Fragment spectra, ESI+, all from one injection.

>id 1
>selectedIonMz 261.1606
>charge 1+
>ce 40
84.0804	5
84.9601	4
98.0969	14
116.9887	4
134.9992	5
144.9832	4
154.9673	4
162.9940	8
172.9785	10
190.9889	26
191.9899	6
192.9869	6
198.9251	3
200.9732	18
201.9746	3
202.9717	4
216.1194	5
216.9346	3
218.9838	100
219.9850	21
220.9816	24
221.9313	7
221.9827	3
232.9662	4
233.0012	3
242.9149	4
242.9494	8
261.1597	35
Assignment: Tentative composition C15H21N2O2+. A better scan would help confirm this. Some main peaks are unassigned, so the spectrum may be mixed. The spectrum may be mixed. tR 70 s.

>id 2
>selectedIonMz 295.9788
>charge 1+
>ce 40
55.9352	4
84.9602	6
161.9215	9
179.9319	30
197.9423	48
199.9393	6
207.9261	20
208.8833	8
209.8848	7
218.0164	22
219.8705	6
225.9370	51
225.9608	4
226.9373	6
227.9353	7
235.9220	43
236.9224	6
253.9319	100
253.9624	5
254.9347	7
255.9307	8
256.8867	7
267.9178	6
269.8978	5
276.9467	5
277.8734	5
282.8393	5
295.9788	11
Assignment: Reads as inorganic or metal-containing ion. tR 70 s.

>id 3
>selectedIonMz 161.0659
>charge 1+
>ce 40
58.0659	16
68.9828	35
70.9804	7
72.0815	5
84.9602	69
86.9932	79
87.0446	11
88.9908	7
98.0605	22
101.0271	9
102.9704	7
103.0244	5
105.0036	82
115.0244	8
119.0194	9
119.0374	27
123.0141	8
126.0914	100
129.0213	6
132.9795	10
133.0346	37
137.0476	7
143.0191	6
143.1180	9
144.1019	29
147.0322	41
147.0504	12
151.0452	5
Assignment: Likely magnesium adduct ion: MgC5H13O4+. The spectrum may be mixed. tR 70 s.

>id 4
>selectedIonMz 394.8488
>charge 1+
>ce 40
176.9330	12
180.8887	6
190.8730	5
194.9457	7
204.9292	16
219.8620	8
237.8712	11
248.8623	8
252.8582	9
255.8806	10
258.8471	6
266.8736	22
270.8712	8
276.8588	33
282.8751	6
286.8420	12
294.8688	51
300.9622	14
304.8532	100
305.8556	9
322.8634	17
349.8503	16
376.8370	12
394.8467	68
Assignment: Reads as inorganic or metal-containing ion. tR 70 s.

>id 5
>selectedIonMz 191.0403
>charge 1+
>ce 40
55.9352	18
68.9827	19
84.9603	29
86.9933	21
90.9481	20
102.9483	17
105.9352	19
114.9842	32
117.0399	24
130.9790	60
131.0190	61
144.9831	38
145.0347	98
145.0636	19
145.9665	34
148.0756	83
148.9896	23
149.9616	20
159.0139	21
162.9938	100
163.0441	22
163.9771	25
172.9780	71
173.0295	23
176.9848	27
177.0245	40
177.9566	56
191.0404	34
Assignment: Neutral losses: CH2O2 to 145.0347, C2H4O2 to 131.0190. No formula scored well. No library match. The spectrum may be mixed. tR 70 s.

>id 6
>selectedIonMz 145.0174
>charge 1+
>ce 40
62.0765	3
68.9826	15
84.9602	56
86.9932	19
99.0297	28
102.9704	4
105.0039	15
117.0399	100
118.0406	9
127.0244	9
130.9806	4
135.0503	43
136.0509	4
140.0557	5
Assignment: Reads as inorganic or metal-containing ion. A better scan would help confirm this. The spectrum may be mixed. tR 70 s.

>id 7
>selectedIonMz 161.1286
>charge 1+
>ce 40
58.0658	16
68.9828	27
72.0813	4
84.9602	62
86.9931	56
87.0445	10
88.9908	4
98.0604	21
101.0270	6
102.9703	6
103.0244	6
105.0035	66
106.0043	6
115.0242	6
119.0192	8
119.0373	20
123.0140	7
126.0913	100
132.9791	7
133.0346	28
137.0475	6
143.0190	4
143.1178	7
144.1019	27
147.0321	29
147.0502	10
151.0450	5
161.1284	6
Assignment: Ion formula C7H17N2O2+; adduct and structure open. Some main peaks are unassigned, so the spectrum may be mixed. The spectrum may be mixed. tR 71 s.

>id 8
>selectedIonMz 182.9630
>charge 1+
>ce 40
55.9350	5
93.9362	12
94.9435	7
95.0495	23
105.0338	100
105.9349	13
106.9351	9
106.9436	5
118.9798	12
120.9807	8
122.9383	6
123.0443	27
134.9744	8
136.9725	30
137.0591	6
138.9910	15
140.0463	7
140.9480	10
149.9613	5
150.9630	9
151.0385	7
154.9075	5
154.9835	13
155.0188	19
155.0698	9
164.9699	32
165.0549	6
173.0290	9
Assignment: No formula scored well. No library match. The spectrum may be mixed. tR 71 s.

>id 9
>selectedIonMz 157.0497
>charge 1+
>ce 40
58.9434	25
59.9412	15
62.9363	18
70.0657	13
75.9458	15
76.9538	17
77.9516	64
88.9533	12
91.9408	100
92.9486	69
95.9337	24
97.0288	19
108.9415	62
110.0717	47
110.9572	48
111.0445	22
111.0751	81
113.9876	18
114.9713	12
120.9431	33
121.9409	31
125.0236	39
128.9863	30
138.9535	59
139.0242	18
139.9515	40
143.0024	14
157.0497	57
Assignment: Neutral losses: CH4O to 125.0236. By mass alone: 125.0236 C6H5O3+, 111.0445 C6H7O2+, 97.0288 C5H5O2+. No formula scored well. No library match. The spectrum may be mixed. tR 71 s.

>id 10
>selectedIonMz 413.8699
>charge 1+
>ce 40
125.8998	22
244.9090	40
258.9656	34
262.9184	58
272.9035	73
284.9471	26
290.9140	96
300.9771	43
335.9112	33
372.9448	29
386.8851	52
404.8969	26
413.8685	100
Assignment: Reads as inorganic or metal-containing ion. tR 71 s.

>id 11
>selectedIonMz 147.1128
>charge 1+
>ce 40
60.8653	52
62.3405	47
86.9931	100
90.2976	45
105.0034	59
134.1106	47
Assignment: Ion formula C6H15N2O2+; adduct and structure open. Some main peaks are unassigned, so the spectrum may be mixed. tR 72 s.

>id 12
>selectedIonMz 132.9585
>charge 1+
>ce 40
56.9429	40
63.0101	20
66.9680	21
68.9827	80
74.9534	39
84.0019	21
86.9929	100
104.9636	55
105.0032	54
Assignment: Reads as inorganic or metal-containing ion. A better scan would help confirm this. The spectrum may be mixed. tR 72 s.

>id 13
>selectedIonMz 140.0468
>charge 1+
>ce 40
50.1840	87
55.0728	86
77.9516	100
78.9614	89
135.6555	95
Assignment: Tentative composition C3H11NO3P+. Some main peaks are unassigned, so the spectrum may be mixed. The spectrum may be mixed. tR 72 s.

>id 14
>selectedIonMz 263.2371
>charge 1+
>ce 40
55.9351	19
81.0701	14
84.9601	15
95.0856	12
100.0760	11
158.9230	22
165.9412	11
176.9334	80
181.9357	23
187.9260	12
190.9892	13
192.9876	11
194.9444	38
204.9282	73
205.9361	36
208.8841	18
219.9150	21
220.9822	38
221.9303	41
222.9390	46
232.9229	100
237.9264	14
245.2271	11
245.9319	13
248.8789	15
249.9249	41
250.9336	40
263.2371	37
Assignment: Reads as inorganic or metal-containing ion. The spectrum may be mixed. tR 72 s.

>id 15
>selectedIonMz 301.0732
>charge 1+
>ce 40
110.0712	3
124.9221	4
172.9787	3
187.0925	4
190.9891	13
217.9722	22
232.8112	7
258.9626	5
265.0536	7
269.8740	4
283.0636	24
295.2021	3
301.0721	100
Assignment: Neutral losses: H2O to 283.0636. By mass alone: 110.0712 C5H8N3+. No formula scored well. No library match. The spectrum may be mixed. tR 72 s.

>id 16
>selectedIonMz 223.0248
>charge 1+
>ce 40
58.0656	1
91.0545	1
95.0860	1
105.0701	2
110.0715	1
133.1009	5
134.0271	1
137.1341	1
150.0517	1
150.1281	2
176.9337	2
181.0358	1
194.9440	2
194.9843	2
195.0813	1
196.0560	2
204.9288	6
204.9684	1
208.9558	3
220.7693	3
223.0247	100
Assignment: No formula scored well. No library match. tR 72 s.

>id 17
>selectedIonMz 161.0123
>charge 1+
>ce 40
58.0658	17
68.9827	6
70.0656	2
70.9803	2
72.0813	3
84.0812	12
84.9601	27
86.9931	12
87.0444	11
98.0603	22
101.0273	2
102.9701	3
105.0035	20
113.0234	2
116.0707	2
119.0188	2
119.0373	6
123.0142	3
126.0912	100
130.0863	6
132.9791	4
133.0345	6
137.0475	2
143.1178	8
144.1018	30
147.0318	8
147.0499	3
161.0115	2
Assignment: No formula scored well. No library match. The spectrum may be mixed. tR 72 s.

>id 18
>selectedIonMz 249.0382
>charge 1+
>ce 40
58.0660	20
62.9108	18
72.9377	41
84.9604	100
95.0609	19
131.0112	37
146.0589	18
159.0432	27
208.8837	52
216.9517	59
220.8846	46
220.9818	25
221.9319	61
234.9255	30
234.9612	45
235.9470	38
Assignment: Reads as inorganic or metal-containing ion. tR 73 s.

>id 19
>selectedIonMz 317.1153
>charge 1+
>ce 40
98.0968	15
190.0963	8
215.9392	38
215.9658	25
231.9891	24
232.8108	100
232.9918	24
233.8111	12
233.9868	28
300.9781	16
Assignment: Tentative composition C16H22KO4+. This ion alone may not settle the call. Some main peaks are unassigned, so the spectrum may be mixed. tR 73 s.

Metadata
Sample origin: Triticum aestivum
MS platform: Thermo Q Exactive HF-X Orbitrap
Extract: 80% methanol
Strain: Zhoumai 22
Method: positive polarity, C18
Material: grain
Sample: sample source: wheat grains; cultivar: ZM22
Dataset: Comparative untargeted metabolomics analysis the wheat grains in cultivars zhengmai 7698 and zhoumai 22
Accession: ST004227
